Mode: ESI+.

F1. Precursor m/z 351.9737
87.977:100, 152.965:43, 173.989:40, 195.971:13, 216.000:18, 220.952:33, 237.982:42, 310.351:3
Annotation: Reads as inorganic or metal-containing ion. RT 776 s.

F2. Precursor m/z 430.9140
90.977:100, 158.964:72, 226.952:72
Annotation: Likely salt cluster ion: C6H6O12Na7+. RT 783 s.

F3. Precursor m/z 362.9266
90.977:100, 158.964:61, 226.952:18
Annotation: Likely salt cluster ion: C5H5O10Na6+. RT 785 s.

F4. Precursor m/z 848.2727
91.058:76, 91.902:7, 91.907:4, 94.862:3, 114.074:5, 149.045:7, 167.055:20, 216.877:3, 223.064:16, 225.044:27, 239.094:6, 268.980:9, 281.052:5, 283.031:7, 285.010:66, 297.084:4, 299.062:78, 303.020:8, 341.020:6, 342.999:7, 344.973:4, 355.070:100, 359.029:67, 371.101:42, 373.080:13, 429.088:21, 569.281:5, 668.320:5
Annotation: Reads as siloxane background ion. RT 786 s.

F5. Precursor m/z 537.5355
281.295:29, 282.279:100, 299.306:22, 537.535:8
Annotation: [M+H]+ of C34H68N2O2; probably N-[2-(hexadecanoylamino)ethyl]hexadecanamide, CCCCCCCCCCCCCCCC(=O)NCCNC(=O)CCCCCCCCCCCCCCC or a near isomer. Class: Fatty Acyls. RT 789 s.
Fragment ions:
- m/z 281.295 C18H37N2+
- m/z 282.279 C18H36NO+
- m/z 299.306 C18H39N2O+
- m/z 537.535 C34H69N2O2+ precursor
Chance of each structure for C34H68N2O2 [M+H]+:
- N-[2-(hexadecanoylamino)ethyl]hexadecanamide, CCCCCCCCCCCCCCCC(=O)NCCNC(=O)CCCCCCCCCCCCCCC 0.73
- 2-hexyl-N-[2-(2-hexyldecanoylamino)ethyl]decanamide, CCCCCCCCC(CCCCCC)C(=O)NCCNC(=O)C(CCCCCC)CCCCCCCC 0.04
- none of these 0.23

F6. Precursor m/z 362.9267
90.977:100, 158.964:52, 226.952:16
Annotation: Likely salt cluster ion: C5H5O10Na6+. RT 790 s.

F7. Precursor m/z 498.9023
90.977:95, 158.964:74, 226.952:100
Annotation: Likely salt cluster ion: C7H3O10F6Na6+. RT 793 s.

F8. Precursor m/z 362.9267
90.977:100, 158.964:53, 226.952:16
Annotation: Likely salt cluster ion: C5H5O10Na6+. RT 795 s.

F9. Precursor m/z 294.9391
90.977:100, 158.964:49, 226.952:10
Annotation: Reads as inorganic or metal-containing ion. RT 798 s.

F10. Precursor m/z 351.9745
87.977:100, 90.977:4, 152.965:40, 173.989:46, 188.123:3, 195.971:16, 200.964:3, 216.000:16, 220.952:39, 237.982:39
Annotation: Reads as inorganic or metal-containing ion. RT 799 s.

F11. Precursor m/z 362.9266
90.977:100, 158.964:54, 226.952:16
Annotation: Likely salt cluster ion: C5H5O10Na6+. RT 800 s.

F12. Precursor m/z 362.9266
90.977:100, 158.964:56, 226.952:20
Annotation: Reads as inorganic or metal-containing ion. RT 806 s.

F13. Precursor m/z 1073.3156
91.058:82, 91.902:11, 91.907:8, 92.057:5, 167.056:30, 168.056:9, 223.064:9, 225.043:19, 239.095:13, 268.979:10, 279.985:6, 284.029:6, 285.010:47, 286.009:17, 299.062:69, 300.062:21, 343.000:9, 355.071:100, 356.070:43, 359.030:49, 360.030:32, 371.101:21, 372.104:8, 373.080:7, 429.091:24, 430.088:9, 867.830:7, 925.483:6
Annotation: Reads as siloxane background ion. RT 814 s.

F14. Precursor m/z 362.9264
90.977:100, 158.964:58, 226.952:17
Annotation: Likely salt cluster ion: C5H5O10Na6+. RT 820 s.

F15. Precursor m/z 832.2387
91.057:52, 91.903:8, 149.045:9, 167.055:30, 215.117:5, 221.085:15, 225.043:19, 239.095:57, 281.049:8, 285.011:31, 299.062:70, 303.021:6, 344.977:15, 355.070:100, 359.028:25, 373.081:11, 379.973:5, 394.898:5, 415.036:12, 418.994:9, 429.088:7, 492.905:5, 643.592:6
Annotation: Reads as siloxane background ion. RT 821 s.

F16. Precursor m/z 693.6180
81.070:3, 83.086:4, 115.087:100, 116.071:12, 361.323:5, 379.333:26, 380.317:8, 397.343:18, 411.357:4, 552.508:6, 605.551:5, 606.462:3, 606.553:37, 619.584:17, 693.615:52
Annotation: Ion C42H81N2O5+, likely [M+H]+ of C42H80N2O5; structure open. Class: Carboxylic acids and derivatives. A better scan would help confirm this. RT 822 s.
Fragment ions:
- m/z 83.086 C6H11+
- m/z 115.087 C5H11N2O+
- m/z 116.071 C5H10NO2+
- m/z 361.323 C23H41N2O+
- m/z 379.333 C23H43N2O2+
- m/z 380.317 C23H42NO3+
- m/z 397.343 C23H45N2O3+
- m/z 411.357 C24H47N2O3+
- m/z 605.551 C39H73O4+
- m/z 693.615 C42H81N2O5+ precursor
Chance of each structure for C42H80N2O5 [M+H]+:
- CCCCCCCCC=CCCCCCCCC(=O)OC(CCCCCCCCCC)CCCCCCCC(=O)NC(CCCN)C(=O)O 0.12
- CCCCCCCCC=CCCCCCCCC(=O)OC(CCCCCCCCCCCCCCCC)CC(=O)NC(CCCN)C(=O)O (in silico) 0.05
- CCCCCCCCCCCCCCCC(CC(=O)NC(CCCN)C(=O)O)OC(=O)CCCCCCCCCC1CC1CCCCCC 0.04
- none of these 0.79

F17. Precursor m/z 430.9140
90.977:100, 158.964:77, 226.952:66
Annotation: Likely salt cluster ion: C6H6O12Na7+. RT 823 s.

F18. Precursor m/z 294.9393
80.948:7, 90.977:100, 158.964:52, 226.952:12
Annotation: Reads as inorganic or metal-containing ion. RT 824 s.

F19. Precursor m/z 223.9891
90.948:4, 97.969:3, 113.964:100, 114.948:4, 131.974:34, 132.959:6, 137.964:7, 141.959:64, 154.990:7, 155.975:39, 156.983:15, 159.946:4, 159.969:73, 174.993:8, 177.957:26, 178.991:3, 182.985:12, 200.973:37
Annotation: Reads as inorganic or metal-containing ion. RT 824 s.

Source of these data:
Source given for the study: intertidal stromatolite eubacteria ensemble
Acquired on: Q Exactive
Preparation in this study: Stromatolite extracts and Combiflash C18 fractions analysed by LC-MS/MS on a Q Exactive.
Flag: 1
Material: stromatolite
Setting: intertidal pool
Title: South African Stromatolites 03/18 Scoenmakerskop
